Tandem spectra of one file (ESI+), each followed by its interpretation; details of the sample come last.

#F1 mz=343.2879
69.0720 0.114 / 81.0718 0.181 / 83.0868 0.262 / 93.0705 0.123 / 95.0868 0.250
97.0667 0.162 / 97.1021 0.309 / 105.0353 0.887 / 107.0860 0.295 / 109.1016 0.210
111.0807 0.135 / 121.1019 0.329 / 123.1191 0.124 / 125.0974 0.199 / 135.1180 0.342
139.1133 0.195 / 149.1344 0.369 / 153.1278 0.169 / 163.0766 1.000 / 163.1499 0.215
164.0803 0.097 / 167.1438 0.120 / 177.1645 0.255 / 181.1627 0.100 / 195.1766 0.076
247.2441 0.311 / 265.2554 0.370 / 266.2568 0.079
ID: Ion C20H39O4+, likely [M+H]+ of C20H38O4; structure open. Elutes at 485 s.
Peak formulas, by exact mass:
  83.0868 C6H11+
  93.0705 C7H9+
  95.0868 C7H11+
  97.1021 C7H13+
  107.0860 C8H11+
  109.1016 C8H13+
  111.0807 C7H11O+
  121.1019 C9H13+
  125.0974 C8H13O+
  135.1180 C10H15+
  139.1133 C9H15O+
  153.1278 C10H17O+
  163.1499 C12H19+
  167.1438 C11H19O+
  177.1645 C13H21+
  195.1766 C13H23O+
  247.2441 C18H31+ (loss of C2H8O4)
  265.2554 C18H33O+ (loss of C2H6O3)

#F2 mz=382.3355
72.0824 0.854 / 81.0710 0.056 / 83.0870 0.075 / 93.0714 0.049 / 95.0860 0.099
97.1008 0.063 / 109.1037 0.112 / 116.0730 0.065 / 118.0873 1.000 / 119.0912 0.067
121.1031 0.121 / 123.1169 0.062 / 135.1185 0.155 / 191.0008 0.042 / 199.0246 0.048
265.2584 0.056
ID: Tentatively the lipid FA 18:1 amide of valine (C23H43NO3, [M+H]+). Elutes at 497 s.
Peak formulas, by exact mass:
  72.0824 C4H10N+
  81.0710 C6H9+
  83.0870 C6H11+
  93.0714 C7H9+
  95.0860 C7H11+
  97.1008 C7H13+
  118.0873 C5H12NO2+
  123.1169 C9H15+
  135.1185 C10H15+

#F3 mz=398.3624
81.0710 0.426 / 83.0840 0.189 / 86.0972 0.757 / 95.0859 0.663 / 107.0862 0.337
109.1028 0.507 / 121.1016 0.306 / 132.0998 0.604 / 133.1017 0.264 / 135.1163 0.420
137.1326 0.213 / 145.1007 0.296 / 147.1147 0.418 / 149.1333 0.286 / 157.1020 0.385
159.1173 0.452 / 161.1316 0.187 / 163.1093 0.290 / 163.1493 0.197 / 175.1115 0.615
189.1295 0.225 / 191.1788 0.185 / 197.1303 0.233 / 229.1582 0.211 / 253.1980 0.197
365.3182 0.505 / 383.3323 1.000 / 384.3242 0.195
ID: By mass alone: 163.1493 C12H19+, 159.1173 C12H15+, 157.1020 C12H13+, 149.1333 C11H17+, 121.1016 C9H13+, 109.1028 C8H13+, 107.0862 C8H11+, 95.0859 C7H11+, 86.0972 C5H12N+, 83.0840 C6H11+, 81.0710 C6H9+. Often a marker: 86.0972 (leucine or isoleucine immonium); isomers are possible. Elutes at 537 s.

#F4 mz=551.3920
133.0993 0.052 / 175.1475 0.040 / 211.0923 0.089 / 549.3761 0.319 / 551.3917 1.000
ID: Ion formula probably C30H56NaO7+. This scan alone may not settle the call. Elutes at 548 s.

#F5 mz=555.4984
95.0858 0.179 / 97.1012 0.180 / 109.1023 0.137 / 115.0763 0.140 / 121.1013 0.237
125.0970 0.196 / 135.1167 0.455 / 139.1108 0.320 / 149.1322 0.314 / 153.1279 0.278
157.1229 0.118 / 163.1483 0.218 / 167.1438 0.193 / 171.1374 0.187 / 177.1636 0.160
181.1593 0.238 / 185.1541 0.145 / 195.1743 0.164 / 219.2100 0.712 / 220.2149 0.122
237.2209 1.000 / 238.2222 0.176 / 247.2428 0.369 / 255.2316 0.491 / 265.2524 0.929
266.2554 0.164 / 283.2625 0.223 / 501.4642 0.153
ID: Ion formula probably C34H67O5+. Elutes at 603 s.
Peak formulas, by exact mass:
  95.0858 C7H11+
  97.1012 C7H13+
  109.1023 C8H13+
  115.0763 C6H11O2+
  121.1013 C9H13+
  125.0970 C8H13O+
  135.1167 C10H15+
  139.1108 C9H15O+
  149.1322 C11H17+
  153.1279 C10H17O+
  157.1229 C9H17O2+
  163.1483 C12H19+
  167.1438 C11H19O+
  171.1374 C10H19O2+
  177.1636 C13H21+
  181.1593 C12H21O+
  185.1541 C11H21O2+
  195.1743 C13H23O+
  219.2100 C16H27+
  237.2209 C16H29O+
  247.2428 C18H31+
  255.2316 C16H31O2+
  265.2524 C18H33O+
  283.2625 C18H35O2+
  501.4642 C34H61O2+ (loss of 3 H2O)

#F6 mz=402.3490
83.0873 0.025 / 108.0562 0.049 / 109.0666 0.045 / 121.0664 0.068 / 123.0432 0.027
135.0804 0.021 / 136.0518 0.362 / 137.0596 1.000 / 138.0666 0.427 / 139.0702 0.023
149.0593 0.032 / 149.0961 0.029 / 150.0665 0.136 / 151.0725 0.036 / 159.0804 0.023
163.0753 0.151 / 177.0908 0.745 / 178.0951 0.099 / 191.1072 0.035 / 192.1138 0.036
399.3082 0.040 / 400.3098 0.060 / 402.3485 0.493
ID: Formula candidates: C25H44N3O+ 0.24. Elutes at 608 s.

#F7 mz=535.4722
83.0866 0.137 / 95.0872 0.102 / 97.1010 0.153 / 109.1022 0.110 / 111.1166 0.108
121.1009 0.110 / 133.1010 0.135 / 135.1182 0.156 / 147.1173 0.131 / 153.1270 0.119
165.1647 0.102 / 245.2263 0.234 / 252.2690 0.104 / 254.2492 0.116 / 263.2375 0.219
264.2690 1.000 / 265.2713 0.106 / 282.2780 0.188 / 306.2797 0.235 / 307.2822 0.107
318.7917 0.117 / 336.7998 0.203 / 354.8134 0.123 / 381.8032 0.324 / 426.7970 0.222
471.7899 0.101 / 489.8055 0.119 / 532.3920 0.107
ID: Ion formula C34H63O4+; adduct and structure open. This scan alone may not settle the call. Much of the strong signal is not assigned to this ion. Elutes at 644 s.

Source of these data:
Species: Homo sapiens
Acquired on: maXis
Preparation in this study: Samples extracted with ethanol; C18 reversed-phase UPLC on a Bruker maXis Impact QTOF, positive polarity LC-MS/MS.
Method: C18 RP-UPLC maXis Impact positive mode
Material: feces
Clinical group: healthy late preterm infant
Accession: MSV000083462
